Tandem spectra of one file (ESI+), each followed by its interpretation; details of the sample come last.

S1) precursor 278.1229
msms = [(278.1227, 100, "C11H20NO7+ precursor"), (116.0706, 96, "C5H10NO2+"), (136.0759, 88, "C8H10NO+"), (173.0444, 31, "C7H9O5+"), (70.0653, 24, "C4H8N+"), (73.0286, 20, "C3H5O2+"), (155.0338, 20), (201.0394, 20, "C8H9O6+"), (219.0499, 18, "C8H11O7+"), (86.0964, 16, "C5H12N+"), (60.0811, 14, "C3H10N+"), (84.0808, 12, "C5H10N+"), (72.0810, 10, "C4H10N+"), (104.1069, 9, "C5H14NO+"), (113.0233, 9, "C5H5O3+"), (221.0185, 8), (215.1386, 8), (234.1123, 8), (157.0493, 8, "C7H9O4+"), (183.0289, 7, "C8H7O5+"), (129.0182, 7, "C5H5O4+"), (262.1060, 6), (262.1288, 6), (130.0862, 6, "C6H12NO2+"), (120.0809, 6, "C8H10N+"), (128.0707, 6, "C6H10NO2+"), (114.0551, 5, "C5H8NO2+"), (74.0602, 5, "C3H8NO+"), (119.0492, 5, "C8H7O+"), (137.0793, 4), (91.0542, 4, "C7H7+"), (141.1024, 4), (147.0443, 4), (225.1232, 4), (216.1229, 3), (84.0445, 3)]
What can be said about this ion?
Best ion formula, uncertain: C11H20NO7+. tR 0.7 min.

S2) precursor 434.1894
msms = [(434.1889, 100, "C17H32N5O4S2+ precursor"), (169.0971, 35, "C8H13N2O2+"), (72.0810, 25, "C4H10N+"), (201.0694, 22), (127.0867, 15, "C6H11N2O+"), (323.1564, 13, "C12H27N4O2S2+"), (70.0654, 9, "C4H8N+"), (86.0965, 8, "C5H12N+"), (137.0459, 7), (416.1775, 7, "C17H30N5O3S2+"), (183.1127, 5, "C9H15N2O2+"), (257.2007, 5), (392.1783, 5, "C15H30N5O3S2+"), (306.1295, 5, "C12H24N3O2S2+"), (112.1120, 4, "C7H14N+"), (235.0562, 4), (84.0809, 4, "C5H10N+"), (240.1699, 4, "C12H22N3O2+"), (151.0865, 4, "C8H11N2O+"), (170.1008, 3), (159.0584, 3, "C6H11N2OS+"), (272.1416, 3, "C12H22N3O2S+"), (112.0394, 3, "C5H6NO2+"), (374.1675, 3, "C15H28N5O2S2+"), (304.1136, 3), (217.0825, 3, "C9H17N2S2+"), (266.0983, 3, "C9H20N3O2S2+"), (132.1021, 3, "C6H14NO2+"), (417.1800, 3), (74.0603, 2, "C3H8NO+"), (110.0977, 2), (129.1387, 2, "C7H17N2+"), (58.0656, 2, "C3H8N+"), (375.1587, 2), (252.0832, 2), (324.1603, 2)]
What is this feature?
Ion C17H32N5O4S2+, likely [M+H]+ of C17H31N5O4S2; structure open. Class: Carboxylic acids and derivatives. tR 0.5 min.

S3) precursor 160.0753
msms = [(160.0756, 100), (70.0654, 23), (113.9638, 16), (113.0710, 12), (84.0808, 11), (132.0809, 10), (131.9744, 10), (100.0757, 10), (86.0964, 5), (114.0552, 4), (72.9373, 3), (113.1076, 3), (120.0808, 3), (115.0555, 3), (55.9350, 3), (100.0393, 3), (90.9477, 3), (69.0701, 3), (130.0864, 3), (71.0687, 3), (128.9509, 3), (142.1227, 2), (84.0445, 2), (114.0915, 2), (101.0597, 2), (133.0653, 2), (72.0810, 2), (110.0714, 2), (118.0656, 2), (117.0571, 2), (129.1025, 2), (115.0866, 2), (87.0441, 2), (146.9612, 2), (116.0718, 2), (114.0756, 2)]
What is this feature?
Best ion formula, uncertain: C10H10NO+. tR 0.6 min.

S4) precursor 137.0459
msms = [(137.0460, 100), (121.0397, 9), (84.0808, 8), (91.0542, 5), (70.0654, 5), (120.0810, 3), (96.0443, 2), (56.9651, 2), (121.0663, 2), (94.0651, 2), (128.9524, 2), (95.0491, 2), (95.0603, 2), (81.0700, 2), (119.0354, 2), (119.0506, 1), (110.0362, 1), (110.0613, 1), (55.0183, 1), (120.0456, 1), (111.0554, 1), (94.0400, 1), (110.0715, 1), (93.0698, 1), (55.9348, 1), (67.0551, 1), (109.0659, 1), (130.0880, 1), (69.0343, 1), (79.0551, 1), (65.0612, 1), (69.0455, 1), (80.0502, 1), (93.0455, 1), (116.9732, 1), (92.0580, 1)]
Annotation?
Ion C5H5N4O+, likely [M+H]+ of C5H4N4O; structure open. tR 0.6 min.

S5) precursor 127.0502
msms = [(127.0502, 100, "C5H7N2O2+ precursor"), (110.0237, 26, "C5H4NO2+"), (84.9597, 11), (84.0444, 9, "C4H6NO+"), (109.0397, 7, "C5H5N2O+"), (82.0652, 5), (100.0242, 4), (105.0032, 3), (102.9702, 3), (110.0600, 2), (56.9652, 2), (84.0807, 2), (111.0270, 2), (100.0755, 2), (56.0499, 2, "C3H6N+"), (118.0348, 1), (120.9808, 1), (82.0288, 1, "C4H4NO+"), (55.9348, 1), (81.0335, 1), (109.0288, 1), (83.0492, 1), (86.9926, 1), (55.0546, 1), (99.0439, 1), (100.0390, 1), (85.9630, 1), (123.0136, 1), (54.0343, 1), (69.0337, 1), (81.0699, 1), (71.0493, 1), (108.0442, 1), (108.0113, 1), (55.0183, 1), (67.9351, 1)]
Best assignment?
[M+H]+ of C5H6N2O2, probably Thymine, Cc1cnc(O)nc1O. Class: Diazines. tR 0.5 min.
Ranked candidates for C5H6N2O2 [M+H]+: 0.86 Thymine, Cc1cnc(O)nc1O | 0.14 not listed

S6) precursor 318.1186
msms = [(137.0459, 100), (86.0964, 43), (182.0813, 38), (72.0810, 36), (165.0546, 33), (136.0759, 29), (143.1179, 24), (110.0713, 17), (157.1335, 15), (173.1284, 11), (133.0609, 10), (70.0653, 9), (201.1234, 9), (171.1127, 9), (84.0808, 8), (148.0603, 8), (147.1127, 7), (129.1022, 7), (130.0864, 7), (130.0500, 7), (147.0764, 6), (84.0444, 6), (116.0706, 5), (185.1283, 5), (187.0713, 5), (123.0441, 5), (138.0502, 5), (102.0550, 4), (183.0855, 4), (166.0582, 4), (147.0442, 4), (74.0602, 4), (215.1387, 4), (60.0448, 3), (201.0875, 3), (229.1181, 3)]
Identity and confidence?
Fragments with one fitting formula: 147.1127 C6H15N2O2+, 130.0500 C5H8NO3+, 116.0706 C5H10NO2+, 86.0964 C5H12N+, 84.0808 C5H10N+, 84.0444 C4H6NO+, 72.0810 C4H10N+, 70.0653 C4H8N+. tR 0.4 min.

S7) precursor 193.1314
msms = [(86.0965, 100, "C5H12N+"), (135.0443, 51), (84.0809, 46, "C5H10N+"), (70.0654, 40, "C4H8N+"), (72.0810, 40, "C4H10N+"), (175.1192, 40), (129.1023, 19, "C6H13N2O+"), (58.0655, 17, "C3H8N+"), (84.0445, 16, "C4H6NO+"), (188.9248, 15), (130.0867, 14), (69.0703, 11, "C5H9+"), (147.1148, 10), (136.0760, 10), (116.0706, 10), (110.0714, 10), (176.0702, 9), (74.0603, 8, "C3H8NO+"), (107.9596, 8), (158.0943, 7), (109.9586, 7), (55.0547, 6, "C4H7+"), (156.0768, 6), (60.0560, 6), (56.0500, 6, "C3H6N+"), (112.0882, 6), (166.0729, 5), (125.0725, 5), (170.9163, 5), (148.0777, 4), (130.0513, 4), (87.1005, 4), (165.0670, 4), (176.0938, 3), (60.0452, 3), (176.1231, 3)]
Identity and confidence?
Ion C9H18N2NaO+, likely [M+Na]+ of C9H18N2O; structure open. This ion alone may not settle the call. tR 0.5 min.

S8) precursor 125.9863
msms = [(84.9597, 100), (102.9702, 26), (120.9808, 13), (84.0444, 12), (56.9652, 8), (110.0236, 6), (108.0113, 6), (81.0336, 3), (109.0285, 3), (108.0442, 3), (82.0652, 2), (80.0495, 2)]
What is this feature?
Probably not a sample metabolite as such: calcium adduct ion, CaC3H4NO2+. tR 0.7 min.

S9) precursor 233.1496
msms = [(74.0602, 100, "C3H8NO+"), (86.0964, 33, "C5H12N+"), (132.1020, 33, "C6H14NO2+"), (187.1442, 25, "C9H19N2O2+"), (233.1493, 14, "C10H21N2O4+ precursor"), (56.0499, 8, "C3H6N+"), (72.0810, 6, "C4H10N+"), (215.1390, 6, "C10H19N2O3+"), (101.0710, 5, "C4H9N2O+"), (75.0635, 4), (84.0444, 4), (58.0655, 4), (188.1476, 3), (87.0996, 3), (84.0808, 2), (70.0653, 2), (169.1333, 2), (142.1227, 2), (133.1055, 2)]
Identity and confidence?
Ion C10H21N2O4+, likely [M+H]+ of C10H20N2O4; structure open. Class: Carboxylic acids and derivatives. tR 0.6 min.
Ranked candidates for C10H20N2O4 [M+H]+: 0.30 Threonylleucine, CC(C)CC(NC(=O)C(N)C(C)O)C(=O)O | 0.10 Thr-Ile, CCC(C)C(NC(=O)C(N)C(C)O)C(=O)O | 0.60 not listed

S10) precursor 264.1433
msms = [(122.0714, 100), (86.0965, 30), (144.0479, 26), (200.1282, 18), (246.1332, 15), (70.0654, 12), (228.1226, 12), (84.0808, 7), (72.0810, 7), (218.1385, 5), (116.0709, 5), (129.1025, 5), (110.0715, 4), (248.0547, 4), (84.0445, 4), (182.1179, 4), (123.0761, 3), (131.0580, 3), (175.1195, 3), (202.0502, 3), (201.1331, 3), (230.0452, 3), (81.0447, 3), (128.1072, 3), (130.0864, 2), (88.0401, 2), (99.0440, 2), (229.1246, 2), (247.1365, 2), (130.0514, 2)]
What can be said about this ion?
Best ion formula, uncertain: C11H22NO6+. tR 0.6 min.

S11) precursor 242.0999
msms = [(242.0996, 100, "C9H17NNaO5+ precursor"), (86.0964, 38, "C5H12N+"), (70.0653, 37, "C4H8N+"), (127.0502, 24), (84.0808, 24, "C5H10N+"), (129.1023, 17), (72.0810, 16, "C4H10N+"), (110.0713, 11), (224.0894, 11, "C9H15NNaO4+"), (84.0445, 10, "C4H6NO+"), (112.0369, 9, "C3H7NNaO2+"), (153.0522, 8, "C6H10NaO3+"), (197.1284, 7), (147.1129, 7), (175.1191, 7), (187.1470, 6), (130.0865, 6, "C6H12NO2+"), (156.0766, 6), (226.0685, 5, "C8H13NNaO5+"), (74.0602, 5, "C3H8NO+"), (117.0547, 5, "C5H9O3+"), (116.0707, 4, "C5H10NO2+"), (99.0442, 3, "C5H7O2+"), (69.0701, 3, "C5H9+"), (83.0612, 3), (112.0515, 3), (226.1584, 3), (226.1225, 3), (101.0719, 3), (60.0452, 2, "C2H6NO+"), (56.0502, 2, "C3H6N+"), (180.0677, 2), (102.0557, 2, "C4H8NO2+"), (129.0672, 2), (127.0882, 2), (69.0343, 2, "C4H5O+")]
What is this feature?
[M+Na]+ of C9H17NO5, probably pantothenic acid, CC(C)(CO)C(O)C(=O)NCCC(=O)O. tR 0.6 min.
Ranked candidates for C9H17NO5 [M+Na]+: 0.78 pantothenic acid, CC(C)(CO)C(O)C(=O)NCCC(=O)O | 0.22 not listed

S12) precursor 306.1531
msms = [(306.1537, 100, "C13H24NO7+ precursor"), (229.0705, 94, "C10H13O6+"), (164.0818, 66), (111.0441, 59, "C6H7O2+"), (185.0809, 41, "C9H13O4+"), (122.0714, 31), (144.0478, 26), (173.1285, 23), (86.0964, 22, "C5H12N+"), (183.0289, 21), (230.0737, 12), (72.0810, 10, "C4H10N+"), (70.0654, 8, "C4H8N+"), (84.0808, 8, "C5H10N+"), (60.0812, 8, "C3H10N+"), (155.0341, 7, "C7H7O4+"), (157.0494, 7, "C7H9O4+"), (247.0809, 7, "C10H15O7+"), (116.0706, 6, "C5H10NO2+"), (157.0132, 6, "C6H5O5+"), (139.0027, 6), (201.1230, 6), (186.0844, 5), (185.0452, 5), (110.0715, 5), (290.1222, 5, "C12H20NO7+"), (74.0602, 5, "C3H8NO+"), (272.1119, 5, "C12H18NO6+"), (237.0865, 5), (129.1021, 5), (189.0875, 4), (143.0816, 4), (84.0446, 4, "C4H6NO+"), (60.0447, 4, "C2H6NO+"), (244.1158, 4), (161.0920, 4)]
What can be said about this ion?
Best ion formula, uncertain: C13H24NO7+. A better scan would help confirm this. tR 0.5 min.

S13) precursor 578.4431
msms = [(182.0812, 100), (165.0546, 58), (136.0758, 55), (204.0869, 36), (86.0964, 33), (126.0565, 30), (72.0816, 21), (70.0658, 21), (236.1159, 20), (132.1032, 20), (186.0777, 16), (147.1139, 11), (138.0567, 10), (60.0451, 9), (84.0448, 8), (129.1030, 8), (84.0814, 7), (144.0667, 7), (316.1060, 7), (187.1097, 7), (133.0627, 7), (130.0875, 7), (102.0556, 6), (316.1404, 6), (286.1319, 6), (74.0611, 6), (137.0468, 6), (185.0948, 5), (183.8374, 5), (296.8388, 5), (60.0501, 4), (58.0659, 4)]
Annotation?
Fragments with one fitting formula: 129.1030 C6H13N2O+, 102.0556 C4H8NO2+, 86.0964 C5H12N+, 84.0814 C5H10N+, 84.0448 C4H6NO+, 74.0611 C3H8NO+, 72.0816 C4H10N+, 70.0658 C4H8N+, 60.0451 C2H6NO+. tR 0.4 min.

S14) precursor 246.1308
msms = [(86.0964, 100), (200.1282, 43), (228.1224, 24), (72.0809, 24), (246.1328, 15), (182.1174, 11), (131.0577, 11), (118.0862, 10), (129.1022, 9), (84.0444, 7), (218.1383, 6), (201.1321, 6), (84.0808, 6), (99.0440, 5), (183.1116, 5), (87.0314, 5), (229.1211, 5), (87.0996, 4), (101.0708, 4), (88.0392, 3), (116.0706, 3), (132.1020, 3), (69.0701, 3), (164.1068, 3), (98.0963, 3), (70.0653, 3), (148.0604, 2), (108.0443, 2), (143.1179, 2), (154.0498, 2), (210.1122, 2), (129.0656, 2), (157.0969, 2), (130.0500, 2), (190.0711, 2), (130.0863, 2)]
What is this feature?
Fragments with one fitting formula: 118.0862 C5H12NO2+, 86.0964 C5H12N+, 84.0808 C5H10N+, 72.0809 C4H10N+. tR 0.5 min.

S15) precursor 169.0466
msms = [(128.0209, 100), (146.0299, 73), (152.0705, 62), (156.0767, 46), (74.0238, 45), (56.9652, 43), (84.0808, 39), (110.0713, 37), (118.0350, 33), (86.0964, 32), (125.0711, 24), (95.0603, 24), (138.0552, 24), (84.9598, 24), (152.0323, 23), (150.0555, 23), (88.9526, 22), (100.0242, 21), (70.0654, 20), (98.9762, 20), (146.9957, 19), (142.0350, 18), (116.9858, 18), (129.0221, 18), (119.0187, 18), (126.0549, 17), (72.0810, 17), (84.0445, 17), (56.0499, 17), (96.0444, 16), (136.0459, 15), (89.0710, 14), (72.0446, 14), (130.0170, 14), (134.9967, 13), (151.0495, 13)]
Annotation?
Mass differences fit HCN to 142.0350. Fragments with one fitting formula: 95.0603 C5H7N2+. tR 0.4 min.

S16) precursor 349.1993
msms = [(295.1642, 100, "C15H23N2O4+"), (150.0913, 52, "C9H12NO+"), (86.0965, 44, "C5H12N+"), (72.0810, 36, "C4H10N+"), (186.1124, 30, "C9H16NO3+"), (70.0654, 26, "C4H8N+"), (267.1376, 25), (120.0809, 23, "C8H10N+"), (296.1674, 21), (173.1284, 15, "C8H17N2O2+"), (84.0808, 15, "C5H10N+"), (201.1234, 14, "C9H17N2O3+"), (152.1069, 12, "C9H14NO+"), (313.1750, 11, "C15H25N2O5+"), (249.1593, 10, "C14H21N2O2+"), (84.0445, 10, "C4H6NO+"), (168.1020, 10, "C9H14NO2+"), (74.0602, 9, "C3H8NO+"), (297.1436, 8, "C14H21N2O5+"), (129.1023, 8, "C6H13N2O+"), (331.1871, 7, "C15H27N2O6+"), (221.1320, 7), (315.1555, 7, "C14H23N2O6+"), (130.0498, 7, "C5H8NO3+"), (116.0707, 7, "C5H10NO2+"), (102.0550, 6, "C4H8NO2+"), (133.0625, 6), (147.0768, 6, "C5H11N2O3+"), (191.1178, 6, "C11H15N2O+"), (295.1328, 6), (151.0951, 6), (187.1469, 5, "C14H19+"), (148.0623, 5), (87.1007, 5), (196.1001, 5), (187.1178, 5)]
Identity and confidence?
Best ion formula, uncertain: C15H29N2O7+. A better scan would help confirm this. tR 0.6 min.

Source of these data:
Organism or sample type: Mus musculus
Acquired on: Q-Exactive
Preparation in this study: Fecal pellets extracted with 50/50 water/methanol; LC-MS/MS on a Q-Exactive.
This injection: dose: 4 weeks; time: collection 9; cage: 10; setting: In chamber; treatment: intermittent hypoxia (IHH); genotype: LDLR knockout; latitude and longitude as deposited: 32.84 N, 117.26 W; extract: 50/50 water/methanol; material: feces; medium: high-fat diet
Dataset: Mouse Fecal Metabolites
Accession: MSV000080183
